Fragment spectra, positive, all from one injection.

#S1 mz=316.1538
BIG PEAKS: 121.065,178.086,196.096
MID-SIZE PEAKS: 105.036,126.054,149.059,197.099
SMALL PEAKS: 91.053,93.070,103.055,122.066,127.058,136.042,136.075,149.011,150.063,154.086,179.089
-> Ion C18H22NO4+, likely [M+H]+ of C18H21NO4; structure open. Confidence 0.70. tR 4.8 min.
Peaks:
  93.070 = C7H9+
  103.055 = C8H7+
  121.065 = C8H9O+
  126.054 = C6H8NO2+
  136.075 = C8H10NO+
  149.059 = C9H9O2+
  178.086 = C10H12NO2+
  196.096 = C10H14NO3+

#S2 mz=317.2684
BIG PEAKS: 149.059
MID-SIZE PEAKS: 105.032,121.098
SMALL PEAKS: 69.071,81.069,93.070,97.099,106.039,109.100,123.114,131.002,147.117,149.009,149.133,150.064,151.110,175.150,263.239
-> Tentative composition C18H37O4+. This spectrum alone may not be enough to confirm it. tR 6.2 min.

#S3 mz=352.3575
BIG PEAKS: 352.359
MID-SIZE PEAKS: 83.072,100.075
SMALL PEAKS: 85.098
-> The ion is C23H46NO+. This scan alone may not settle the call. Confidence 0.95. tR 9.9 min.
Peaks:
  100.075 = C5H10NO+
  352.359 = C23H46NO+ precursor
Possible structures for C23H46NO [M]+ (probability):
  CCCCCCCCCCCCCCCCCC[N+]1(C)CCCC1=O (in silico) 0.11
  dimethyl-octadecyl-prop-2-enoylazanium, C=CC(=O)[N+](C)(C)CCCCCCCCCCCCCCCCCC 0.04
  other 0.85

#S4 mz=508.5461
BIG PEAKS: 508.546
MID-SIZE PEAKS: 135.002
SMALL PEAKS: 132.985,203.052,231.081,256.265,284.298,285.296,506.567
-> Tentative composition C34H70NO+. tR 11.9 min.

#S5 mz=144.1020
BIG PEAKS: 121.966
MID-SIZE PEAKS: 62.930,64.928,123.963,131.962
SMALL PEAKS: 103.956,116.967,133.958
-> Likely inorganic or metal-containing ion. Confidence 0.80. tR 12.6 min.

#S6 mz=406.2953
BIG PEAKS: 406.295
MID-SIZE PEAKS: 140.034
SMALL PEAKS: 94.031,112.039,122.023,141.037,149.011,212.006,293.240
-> Ranked ion formulas (unconfirmed): C24H40NO4+ (score 0.67, explains 73%). If C24H40NO4+: assigned ions: 140.034 C6H6NO3+, 122.023 C6H4NO2+, 112.039 C5H6NO2+. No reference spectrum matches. tR 7.9 min.

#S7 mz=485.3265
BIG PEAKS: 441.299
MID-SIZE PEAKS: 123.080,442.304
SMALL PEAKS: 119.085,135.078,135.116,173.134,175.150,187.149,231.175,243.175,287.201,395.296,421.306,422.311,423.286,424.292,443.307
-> Ion C30H45O5+, likely [M+H]+ of C30H44O5; structure open. Confidence 0.70. tR 6.1 min.
Peaks:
  123.080 = C8H11O+
  135.116 = C10H15+
  173.134 = C13H17+
  187.149 = C14H19+
  287.201 = C19H27O2+
  395.296 = C27H39O2+ (loss of C3H6O3)
  441.299 = C28H41O4+ (loss of C2H4O)
Possible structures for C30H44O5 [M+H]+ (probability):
  CC1(C(=O)O)CCC2(C)CCC3(C)C(=CC(=O)C4C5(C)CCC(=O)OC(C)(C)C5CCC43C)C2C1 0.09
  CC1(C(=O)O)CCC2(C)CCC3(C)C(CC(=O)C4C5(C)C=C(O)C(=O)C(C)(C)C5CCC43C)C2C1 0.05
  other 0.86

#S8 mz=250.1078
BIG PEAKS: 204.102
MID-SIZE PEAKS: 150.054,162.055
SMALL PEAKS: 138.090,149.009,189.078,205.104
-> Ion C13H16NO4+, likely [M+H]+ of C13H15NO4; structure open. Confidence 0.88. tR 4.8 min.
Peaks:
  138.090 = C8H12NO+
  162.055 = C9H8NO2+ (loss of C4H8O2)
  204.102 = C12H14NO2+ (loss of CH2O2)
Possible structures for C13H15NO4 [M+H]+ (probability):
  CC(C)C(C(=O)O)N1Cc2c(O)cccc2C1=O (in silico) 0.07
  2-(5-hydroxy-3-oxo-1H-isoindol-2-yl)-3-methylbutanoic acid, CC(C)C(C(=O)O)N1Cc2ccc(O)cc2C1=O 0.06
  CC(C)C(C(=O)O)N1Cc2cc(O)ccc2C1=O (in silico) 0.03
  other 0.84

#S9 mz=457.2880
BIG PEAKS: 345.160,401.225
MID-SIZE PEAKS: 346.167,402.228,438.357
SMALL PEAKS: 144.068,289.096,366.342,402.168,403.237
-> Tentative composition C28H42O3P+. This scan alone may not settle the call. Confidence 0.68. tR 9.3 min.
Peaks:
  345.160 = C20H26O3P+
  346.167 = C20H27O3P+•
  401.225 = C24H34O3P+ (loss of C4H8)
Possible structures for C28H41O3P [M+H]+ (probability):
  CC(C)(C)c1cc(C(C)(C)C)c2op(O)oc3c(C(C)(C)C)cc(C(C)(C)C)cc3c2c1 0.17
  other 0.83

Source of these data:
Source given for the study: food metagenome
Mass spectrometer: maXis
Preparation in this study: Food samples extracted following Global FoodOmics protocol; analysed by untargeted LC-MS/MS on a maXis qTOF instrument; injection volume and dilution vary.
This injection: material: apple cider vinegar w/ mother; method: dilution 1x
Title: GFOP - subsets - Qemistree
MassIVE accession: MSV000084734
